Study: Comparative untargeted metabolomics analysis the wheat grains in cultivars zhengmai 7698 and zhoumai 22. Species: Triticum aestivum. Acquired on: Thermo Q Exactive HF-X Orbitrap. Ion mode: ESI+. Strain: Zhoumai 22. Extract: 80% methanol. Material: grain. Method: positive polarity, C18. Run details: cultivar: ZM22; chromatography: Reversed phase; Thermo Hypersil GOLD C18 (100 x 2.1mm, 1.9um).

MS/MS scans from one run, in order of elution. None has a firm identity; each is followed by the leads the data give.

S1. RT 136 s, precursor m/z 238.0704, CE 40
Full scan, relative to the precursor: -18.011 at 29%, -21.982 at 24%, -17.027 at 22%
238.071 100 = precursor / 220.860 11 /
220.838 11 / 219.967 21 /
192.066 42 = C10H10NO3+ loss of CH2O2 / 164.071 31 = C9H10NO2+ loss of C2H2O3 /
161.961 26 / 154.050 23 = C7H8NO3+ loss of C4H4O2 /
150.056 12 = C8H8NO2+ loss of C3H4O3 / 143.951 13 /
109.029 44 = C6H5O2+ / 97.029 10 = C5H5O2+ /
84.045 16 = C4H6NO+ / 55.935 26
Best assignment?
Tentative composition C11H12NO5+.

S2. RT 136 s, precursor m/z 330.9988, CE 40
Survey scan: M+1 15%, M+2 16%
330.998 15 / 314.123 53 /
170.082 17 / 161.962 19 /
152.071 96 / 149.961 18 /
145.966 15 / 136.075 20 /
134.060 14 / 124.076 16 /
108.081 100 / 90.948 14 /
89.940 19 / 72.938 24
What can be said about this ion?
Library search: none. No confident formula. Small ions: 124.076 C7H10NO+, 108.081 C7H10N+.

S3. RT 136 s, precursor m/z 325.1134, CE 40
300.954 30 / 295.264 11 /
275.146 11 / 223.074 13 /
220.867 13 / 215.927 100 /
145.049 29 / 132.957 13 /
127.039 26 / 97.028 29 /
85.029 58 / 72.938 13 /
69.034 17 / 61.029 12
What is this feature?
Composition C12H21O10+; not identified further. The spectrum may be mixed.

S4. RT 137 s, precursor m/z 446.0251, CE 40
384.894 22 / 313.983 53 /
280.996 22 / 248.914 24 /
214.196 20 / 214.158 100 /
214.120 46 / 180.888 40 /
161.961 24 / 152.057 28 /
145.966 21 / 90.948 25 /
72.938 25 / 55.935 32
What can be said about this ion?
Reads as inorganic or metal-containing ion.

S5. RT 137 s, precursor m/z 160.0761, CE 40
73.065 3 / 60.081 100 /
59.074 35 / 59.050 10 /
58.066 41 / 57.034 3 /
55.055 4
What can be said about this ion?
Tentative composition C10H10NO+. May be an in-source fragment. The spectrum may be mixed.

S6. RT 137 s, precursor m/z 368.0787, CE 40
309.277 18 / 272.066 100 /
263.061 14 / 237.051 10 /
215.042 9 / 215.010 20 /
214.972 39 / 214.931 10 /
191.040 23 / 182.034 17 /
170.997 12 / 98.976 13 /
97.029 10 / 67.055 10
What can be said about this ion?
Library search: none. No confident formula. Small ions: 97.029 C5H5O2+, 67.055 C5H7+.

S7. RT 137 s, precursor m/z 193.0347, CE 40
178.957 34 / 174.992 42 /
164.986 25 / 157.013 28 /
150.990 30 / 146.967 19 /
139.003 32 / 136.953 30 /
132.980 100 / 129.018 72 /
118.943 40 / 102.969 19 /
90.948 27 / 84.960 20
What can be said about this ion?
Composition C6H9O7+; not identified further. Some main peaks are unassigned, so the spectrum may be mixed. The spectrum may be mixed.

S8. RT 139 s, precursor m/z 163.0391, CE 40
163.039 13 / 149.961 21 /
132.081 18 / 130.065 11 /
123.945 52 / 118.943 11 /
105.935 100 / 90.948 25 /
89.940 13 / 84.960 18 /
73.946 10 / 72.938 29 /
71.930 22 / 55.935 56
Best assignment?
Reads as inorganic or metal-containing ion. The spectrum may be mixed.
